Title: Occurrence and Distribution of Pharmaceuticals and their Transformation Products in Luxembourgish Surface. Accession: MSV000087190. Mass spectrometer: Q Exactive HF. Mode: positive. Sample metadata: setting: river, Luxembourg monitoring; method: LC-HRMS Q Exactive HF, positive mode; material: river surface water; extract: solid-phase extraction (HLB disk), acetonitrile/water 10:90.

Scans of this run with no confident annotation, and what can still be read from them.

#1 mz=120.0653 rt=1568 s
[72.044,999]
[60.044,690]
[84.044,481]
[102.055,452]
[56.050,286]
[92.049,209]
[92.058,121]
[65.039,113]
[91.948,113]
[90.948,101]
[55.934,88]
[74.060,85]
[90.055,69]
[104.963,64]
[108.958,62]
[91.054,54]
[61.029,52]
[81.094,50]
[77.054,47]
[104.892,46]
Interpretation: Losses from the precursor: H2O to 102.055, 2 H2O to 84.044, C2H4O2 to 60.044, CH2O2 + H2O to 56.050. Ranked ion formulas (unconfirmed): C4H10NO3+ (score 0.91, explains 56%). Top candidate: [M+H]+ of C4H9NO3. Under C4H10NO3+: fragments: 102.055 C4H8NO2+, 90.055 C3H8NO2+, 84.044 C4H6NO+, 74.060 C3H8NO+, 72.044 C3H6NO+, 61.029 C2H5O2+, 60.044 C2H6NO+, 56.050 C3H6N+. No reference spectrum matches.

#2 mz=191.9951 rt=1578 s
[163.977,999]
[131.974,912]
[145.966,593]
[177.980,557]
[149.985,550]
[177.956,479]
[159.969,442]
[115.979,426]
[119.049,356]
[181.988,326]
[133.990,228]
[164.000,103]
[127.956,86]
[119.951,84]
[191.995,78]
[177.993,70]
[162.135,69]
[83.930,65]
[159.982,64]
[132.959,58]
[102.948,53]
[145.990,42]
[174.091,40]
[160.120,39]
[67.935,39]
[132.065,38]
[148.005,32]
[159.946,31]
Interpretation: Reads as inorganic or metal-containing ion.

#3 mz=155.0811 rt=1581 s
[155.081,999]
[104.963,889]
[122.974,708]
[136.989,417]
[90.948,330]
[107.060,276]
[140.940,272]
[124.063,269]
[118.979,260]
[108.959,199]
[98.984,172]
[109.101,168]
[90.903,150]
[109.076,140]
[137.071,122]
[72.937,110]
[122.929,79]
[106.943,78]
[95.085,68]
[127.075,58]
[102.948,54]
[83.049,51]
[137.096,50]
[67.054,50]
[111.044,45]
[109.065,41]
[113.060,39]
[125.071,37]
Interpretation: Ion C7H11N2O2+, likely [M+H]+ of C7H10N2O2; structure open. Much of the strong signal is not assigned to this ion.

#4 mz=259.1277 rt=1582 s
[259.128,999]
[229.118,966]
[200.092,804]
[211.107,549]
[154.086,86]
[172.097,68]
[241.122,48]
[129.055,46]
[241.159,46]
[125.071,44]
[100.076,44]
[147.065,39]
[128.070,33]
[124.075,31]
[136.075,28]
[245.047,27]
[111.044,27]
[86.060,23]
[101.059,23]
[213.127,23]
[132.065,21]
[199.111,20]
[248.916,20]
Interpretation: Ion formula probably C11H19N2O5+.
Assigned peaks: m/z 100.076 C5H10NO+; m/z 125.071 C6H9N2O+; m/z 129.055 C6H9O3+; m/z 147.065 C6H11O4+; m/z 154.086 C8H12NO2+; m/z 172.097 C8H14NO3+; m/z 200.092 C9H14NO4+; m/z 211.107 C10H15N2O3+; m/z 229.118 C10H17N2O4+; m/z 259.128 precursor

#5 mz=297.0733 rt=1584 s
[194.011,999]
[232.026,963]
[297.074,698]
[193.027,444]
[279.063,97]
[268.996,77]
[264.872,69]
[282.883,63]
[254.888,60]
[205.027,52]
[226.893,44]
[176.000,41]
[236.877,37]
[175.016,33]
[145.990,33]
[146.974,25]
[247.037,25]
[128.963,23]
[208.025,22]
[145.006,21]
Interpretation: Ranked ion formulas (unconfirmed): C9H17N2O7S+ (score 0.21, explains 74%). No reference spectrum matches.

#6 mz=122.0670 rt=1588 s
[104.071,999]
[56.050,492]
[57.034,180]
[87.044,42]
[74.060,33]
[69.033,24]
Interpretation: Small ions: 56.050 C3H6N+. No confident formula. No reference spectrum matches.

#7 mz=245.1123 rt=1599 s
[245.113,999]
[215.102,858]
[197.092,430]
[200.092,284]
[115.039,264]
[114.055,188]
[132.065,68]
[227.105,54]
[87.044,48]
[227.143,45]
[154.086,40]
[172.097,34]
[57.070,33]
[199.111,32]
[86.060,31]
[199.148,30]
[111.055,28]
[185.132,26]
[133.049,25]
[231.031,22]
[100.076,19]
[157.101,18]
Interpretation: Losses from the precursor: CH2O to 215.102, CH3NO to 200.092. Ranked ion formulas (unconfirmed): C10H17N2O5+ (score 0.84, explains 81%). Top candidate: [M+H]+ of C10H16N2O5. Under C10H17N2O5+: peaks explained: 215.102 C9H15N2O4+, 200.092 C9H14NO4+, 197.092 C9H13N2O3+, 154.086 C8H12NO2+, 132.065 C5H10NO3+, 115.039 C5H7O3+, 114.055 C5H8NO2+, 87.044 C4H7O2+. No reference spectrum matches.

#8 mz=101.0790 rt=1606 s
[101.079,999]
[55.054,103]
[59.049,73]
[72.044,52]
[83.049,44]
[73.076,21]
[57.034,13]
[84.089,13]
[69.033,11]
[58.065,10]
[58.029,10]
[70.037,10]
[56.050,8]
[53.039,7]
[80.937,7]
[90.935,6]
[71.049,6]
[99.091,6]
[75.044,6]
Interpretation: No confident formula. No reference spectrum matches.
